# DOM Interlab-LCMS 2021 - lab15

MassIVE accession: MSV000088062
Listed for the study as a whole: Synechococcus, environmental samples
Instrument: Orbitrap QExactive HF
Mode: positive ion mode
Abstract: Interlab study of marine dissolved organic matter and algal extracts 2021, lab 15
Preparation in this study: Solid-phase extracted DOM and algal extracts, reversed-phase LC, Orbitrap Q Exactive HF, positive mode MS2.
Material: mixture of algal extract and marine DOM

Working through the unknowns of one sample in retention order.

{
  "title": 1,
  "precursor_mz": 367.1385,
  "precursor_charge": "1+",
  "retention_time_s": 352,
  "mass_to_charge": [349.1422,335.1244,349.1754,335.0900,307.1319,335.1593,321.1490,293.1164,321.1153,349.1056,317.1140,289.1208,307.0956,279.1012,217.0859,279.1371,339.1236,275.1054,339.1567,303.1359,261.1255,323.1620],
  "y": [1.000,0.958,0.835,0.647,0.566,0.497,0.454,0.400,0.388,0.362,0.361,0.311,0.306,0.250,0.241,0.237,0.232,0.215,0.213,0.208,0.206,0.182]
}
Tentative composition C18H23O8+. This spectrum alone may not be enough to confirm it.

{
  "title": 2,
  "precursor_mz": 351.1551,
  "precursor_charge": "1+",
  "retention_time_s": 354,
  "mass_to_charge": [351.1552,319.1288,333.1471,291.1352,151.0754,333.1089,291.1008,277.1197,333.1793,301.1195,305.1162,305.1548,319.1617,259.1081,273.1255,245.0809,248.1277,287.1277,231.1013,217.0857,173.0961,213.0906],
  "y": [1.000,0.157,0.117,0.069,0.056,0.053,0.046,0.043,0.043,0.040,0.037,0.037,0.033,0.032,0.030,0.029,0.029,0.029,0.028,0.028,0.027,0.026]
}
Ion formula C17H23N2O6+; adduct and structure open.

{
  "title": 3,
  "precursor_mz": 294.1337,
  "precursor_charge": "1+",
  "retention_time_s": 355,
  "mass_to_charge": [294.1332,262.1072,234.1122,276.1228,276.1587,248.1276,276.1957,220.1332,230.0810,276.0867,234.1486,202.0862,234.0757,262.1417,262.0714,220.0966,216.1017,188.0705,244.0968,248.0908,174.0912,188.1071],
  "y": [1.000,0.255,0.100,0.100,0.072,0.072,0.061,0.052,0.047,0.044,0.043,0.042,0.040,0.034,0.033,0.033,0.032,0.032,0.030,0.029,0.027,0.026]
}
Ion formula C15H20NO5+; adduct and structure open.

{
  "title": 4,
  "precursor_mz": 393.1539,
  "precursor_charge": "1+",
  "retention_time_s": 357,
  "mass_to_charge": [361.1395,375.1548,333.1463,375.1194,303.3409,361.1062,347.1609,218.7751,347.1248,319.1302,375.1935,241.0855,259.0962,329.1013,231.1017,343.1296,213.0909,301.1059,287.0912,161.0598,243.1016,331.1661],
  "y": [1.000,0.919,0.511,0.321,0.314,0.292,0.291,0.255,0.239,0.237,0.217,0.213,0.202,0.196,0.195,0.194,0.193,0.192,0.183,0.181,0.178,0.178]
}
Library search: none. No formula scored well. Losses from the precursor: C6H10O5 to 231.1017, C6H12O6 to 213.0909.

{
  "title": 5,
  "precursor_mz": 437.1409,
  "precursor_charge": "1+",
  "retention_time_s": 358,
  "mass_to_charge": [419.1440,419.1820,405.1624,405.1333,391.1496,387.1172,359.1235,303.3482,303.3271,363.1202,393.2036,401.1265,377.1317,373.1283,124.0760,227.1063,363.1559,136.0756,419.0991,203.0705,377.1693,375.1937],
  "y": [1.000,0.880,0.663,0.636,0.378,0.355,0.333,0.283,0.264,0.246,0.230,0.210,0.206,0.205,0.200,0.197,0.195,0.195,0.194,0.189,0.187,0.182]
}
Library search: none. No formula scored well. By mass alone: 124.0760 C7H10NO+.

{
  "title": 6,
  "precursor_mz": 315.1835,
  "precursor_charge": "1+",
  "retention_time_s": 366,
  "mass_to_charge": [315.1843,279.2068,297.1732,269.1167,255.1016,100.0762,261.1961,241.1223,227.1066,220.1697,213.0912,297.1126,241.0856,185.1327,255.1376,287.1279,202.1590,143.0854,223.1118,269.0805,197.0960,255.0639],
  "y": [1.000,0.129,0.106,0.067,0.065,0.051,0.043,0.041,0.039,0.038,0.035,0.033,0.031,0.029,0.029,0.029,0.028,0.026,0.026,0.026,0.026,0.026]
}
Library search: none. No formula scored well. Losses from the precursor: H2O to 297.1732, HCl to 279.2068. By mass alone: 143.0854 C11H11+, 100.0762 C5H10NO+.

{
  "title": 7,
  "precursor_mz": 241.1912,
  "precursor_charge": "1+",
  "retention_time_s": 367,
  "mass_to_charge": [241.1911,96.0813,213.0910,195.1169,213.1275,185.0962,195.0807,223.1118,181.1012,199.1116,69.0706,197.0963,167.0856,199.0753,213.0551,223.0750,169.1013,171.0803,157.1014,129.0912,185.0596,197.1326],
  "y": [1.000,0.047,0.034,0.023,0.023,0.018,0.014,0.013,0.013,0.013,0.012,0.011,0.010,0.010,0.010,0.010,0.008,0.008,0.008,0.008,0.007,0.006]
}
Tentative composition C13H25N2O2+. A better scan would help confirm this.

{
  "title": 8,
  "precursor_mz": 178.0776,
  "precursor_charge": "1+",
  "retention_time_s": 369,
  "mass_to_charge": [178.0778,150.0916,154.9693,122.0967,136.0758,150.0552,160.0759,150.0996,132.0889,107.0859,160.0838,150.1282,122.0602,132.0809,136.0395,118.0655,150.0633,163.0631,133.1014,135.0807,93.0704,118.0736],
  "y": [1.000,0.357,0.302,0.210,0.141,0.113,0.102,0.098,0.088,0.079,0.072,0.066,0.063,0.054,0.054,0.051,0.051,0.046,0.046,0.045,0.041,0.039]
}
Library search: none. No formula scored well.

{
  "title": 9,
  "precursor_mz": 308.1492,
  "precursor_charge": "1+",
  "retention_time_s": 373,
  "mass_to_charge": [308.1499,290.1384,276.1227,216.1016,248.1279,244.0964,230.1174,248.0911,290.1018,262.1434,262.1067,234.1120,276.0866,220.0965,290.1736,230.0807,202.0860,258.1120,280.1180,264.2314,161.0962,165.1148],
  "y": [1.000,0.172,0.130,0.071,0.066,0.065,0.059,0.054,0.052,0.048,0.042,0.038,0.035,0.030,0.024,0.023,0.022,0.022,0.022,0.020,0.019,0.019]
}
Ion formula C16H22NO5+; adduct and structure open.

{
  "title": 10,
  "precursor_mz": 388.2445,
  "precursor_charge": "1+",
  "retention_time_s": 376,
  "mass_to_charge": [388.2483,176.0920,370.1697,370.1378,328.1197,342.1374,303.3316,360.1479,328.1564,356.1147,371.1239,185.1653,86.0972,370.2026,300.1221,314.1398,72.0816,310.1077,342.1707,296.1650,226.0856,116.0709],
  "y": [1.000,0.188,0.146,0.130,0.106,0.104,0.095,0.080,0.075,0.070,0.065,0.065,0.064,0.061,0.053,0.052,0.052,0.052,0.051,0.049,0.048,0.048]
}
Tentative composition C18H34N3O6+. A better scan would help confirm this.

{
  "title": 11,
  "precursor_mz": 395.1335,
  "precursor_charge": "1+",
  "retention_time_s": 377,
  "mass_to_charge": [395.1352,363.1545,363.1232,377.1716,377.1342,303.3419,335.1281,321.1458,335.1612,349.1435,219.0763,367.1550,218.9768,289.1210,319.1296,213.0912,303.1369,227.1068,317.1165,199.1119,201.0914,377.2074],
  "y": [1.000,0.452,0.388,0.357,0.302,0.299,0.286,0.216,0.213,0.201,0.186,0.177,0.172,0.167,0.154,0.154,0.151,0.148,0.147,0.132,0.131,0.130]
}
Tentative composition C19H23O9+. This spectrum alone may not be enough to confirm it.

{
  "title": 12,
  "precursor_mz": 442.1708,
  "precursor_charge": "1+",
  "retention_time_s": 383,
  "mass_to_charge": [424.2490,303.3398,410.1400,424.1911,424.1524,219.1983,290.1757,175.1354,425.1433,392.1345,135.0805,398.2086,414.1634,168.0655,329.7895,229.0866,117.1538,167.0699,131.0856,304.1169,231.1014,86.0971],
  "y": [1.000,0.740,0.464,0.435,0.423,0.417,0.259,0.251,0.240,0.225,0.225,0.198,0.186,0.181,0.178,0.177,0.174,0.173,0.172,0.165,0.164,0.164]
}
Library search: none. No formula scored well. By mass alone: 131.0856 C10H11+, 86.0971 C5H12N+. Commonly read as 86.0971 (leucine or isoleucine immonium), though other structures fit.

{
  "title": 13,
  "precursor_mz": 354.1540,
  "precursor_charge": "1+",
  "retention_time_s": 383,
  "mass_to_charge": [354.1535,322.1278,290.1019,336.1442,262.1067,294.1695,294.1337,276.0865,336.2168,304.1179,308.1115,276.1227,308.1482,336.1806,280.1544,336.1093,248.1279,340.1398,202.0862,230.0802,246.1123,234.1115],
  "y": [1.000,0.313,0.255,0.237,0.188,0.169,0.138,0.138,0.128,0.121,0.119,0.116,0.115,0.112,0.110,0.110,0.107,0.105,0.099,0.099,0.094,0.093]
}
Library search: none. No formula scored well. Losses from the precursor: H2O to 336.1442, C2H4O2 to 294.1337, C2H2O3 to 280.1544.

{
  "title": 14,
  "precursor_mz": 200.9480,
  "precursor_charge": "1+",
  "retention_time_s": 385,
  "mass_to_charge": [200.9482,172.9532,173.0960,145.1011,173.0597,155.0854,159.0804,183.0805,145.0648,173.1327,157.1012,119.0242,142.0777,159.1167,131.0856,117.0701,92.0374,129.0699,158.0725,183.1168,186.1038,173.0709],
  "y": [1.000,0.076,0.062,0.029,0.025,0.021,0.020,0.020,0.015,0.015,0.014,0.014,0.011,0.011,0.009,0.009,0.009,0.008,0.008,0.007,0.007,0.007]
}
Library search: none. No formula scored well. Losses from the precursor: CO to 172.9532.

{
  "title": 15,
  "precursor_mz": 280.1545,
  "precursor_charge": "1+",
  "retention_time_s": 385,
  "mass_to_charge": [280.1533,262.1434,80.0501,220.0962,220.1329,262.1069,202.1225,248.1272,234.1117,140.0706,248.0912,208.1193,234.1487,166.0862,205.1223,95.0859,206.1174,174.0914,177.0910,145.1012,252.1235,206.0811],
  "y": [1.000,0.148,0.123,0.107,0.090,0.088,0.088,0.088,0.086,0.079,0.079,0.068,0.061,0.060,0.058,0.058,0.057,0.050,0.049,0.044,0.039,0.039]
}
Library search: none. No formula scored well. Losses from the precursor: C2H4 to 252.1235, C2H5NO2 to 205.1223. By mass alone: 145.1012 C11H13+, 95.0859 C7H11+, 80.0501 C5H6N+.

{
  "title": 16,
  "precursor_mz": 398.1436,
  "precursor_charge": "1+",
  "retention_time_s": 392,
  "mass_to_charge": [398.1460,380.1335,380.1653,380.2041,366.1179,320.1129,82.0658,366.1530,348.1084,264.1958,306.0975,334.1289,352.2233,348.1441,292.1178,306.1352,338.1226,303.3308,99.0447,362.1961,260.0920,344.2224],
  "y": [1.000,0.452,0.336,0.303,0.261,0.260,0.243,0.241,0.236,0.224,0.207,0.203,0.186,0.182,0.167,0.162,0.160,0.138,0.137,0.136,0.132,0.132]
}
Tentative composition C18H24NO9+. A better scan would help confirm this.
Annotated peaks: 398.1460 C18H24NO9+ precursor; 348.1084 C17H18NO7+ loss of CH6O2; 334.1289 C17H20NO6+ loss of CH2O2 + H2O; 320.1129 C16H18NO6+ loss of C2H6O3; 306.1352 C16H20NO5+ loss of C2H4O4; 306.0975 C15H16NO6+ loss of C3H8O3; 292.1178 C15H18NO5+ loss of C3H6O4; 260.0920 C14H14NO4+ loss of C4H10O5; 99.0447 C5H7O2+; 82.0658 C5H8N+

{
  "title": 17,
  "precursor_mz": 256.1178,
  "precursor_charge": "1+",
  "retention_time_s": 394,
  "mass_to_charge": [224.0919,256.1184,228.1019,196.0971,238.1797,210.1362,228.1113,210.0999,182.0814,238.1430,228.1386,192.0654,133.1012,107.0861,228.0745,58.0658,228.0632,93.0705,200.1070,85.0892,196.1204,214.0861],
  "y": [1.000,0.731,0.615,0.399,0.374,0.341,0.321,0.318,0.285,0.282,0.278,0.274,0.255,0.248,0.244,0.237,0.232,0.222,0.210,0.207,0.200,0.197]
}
Tentative composition C12H18NO5+.

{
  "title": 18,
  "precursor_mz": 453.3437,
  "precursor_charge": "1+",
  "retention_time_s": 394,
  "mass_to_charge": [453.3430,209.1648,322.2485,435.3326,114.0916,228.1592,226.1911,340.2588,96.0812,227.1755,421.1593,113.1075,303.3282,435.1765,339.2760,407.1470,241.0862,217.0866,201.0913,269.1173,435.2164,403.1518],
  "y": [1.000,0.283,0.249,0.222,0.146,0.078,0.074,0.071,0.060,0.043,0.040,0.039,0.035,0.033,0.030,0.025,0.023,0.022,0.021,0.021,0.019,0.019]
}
Ion formula C24H45N4O4+; adduct and structure open.

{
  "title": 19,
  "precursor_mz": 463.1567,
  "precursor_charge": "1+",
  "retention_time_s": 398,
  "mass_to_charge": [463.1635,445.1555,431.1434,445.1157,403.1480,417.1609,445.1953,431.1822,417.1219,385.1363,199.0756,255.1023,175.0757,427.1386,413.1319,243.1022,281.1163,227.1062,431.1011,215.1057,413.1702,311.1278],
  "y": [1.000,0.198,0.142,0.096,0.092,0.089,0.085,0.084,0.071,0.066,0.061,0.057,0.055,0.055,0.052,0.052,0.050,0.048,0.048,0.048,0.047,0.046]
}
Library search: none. No formula scored well.

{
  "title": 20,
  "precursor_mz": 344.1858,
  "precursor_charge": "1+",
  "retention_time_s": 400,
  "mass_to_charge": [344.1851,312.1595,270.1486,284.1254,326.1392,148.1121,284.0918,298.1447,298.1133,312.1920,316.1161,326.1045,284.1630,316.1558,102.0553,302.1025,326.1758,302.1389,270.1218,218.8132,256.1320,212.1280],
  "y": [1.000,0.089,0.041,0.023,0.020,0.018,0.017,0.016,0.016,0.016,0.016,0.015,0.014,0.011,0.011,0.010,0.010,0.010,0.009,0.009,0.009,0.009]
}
Tentative composition C20H26NO4+.

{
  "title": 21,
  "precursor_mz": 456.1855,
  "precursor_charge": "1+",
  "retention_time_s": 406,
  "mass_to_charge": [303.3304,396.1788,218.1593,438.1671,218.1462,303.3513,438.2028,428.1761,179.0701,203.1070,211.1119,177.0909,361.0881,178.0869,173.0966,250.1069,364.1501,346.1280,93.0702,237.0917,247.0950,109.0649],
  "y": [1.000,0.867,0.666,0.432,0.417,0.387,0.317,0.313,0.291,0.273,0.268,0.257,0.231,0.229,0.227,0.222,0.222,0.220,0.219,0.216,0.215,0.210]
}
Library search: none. No formula scored well. By mass alone: 109.0649 C7H9O+, 93.0702 C7H9+.

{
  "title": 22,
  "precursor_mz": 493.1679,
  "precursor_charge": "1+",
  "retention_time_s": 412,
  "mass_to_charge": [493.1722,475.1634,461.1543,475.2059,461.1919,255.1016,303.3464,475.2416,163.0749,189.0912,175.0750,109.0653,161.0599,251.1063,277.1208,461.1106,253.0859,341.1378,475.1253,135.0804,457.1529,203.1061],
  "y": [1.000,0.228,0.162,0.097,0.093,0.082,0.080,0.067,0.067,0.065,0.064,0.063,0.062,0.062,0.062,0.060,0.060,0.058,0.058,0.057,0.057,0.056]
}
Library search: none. No formula scored well. By mass alone: 109.0653 C7H9O+.
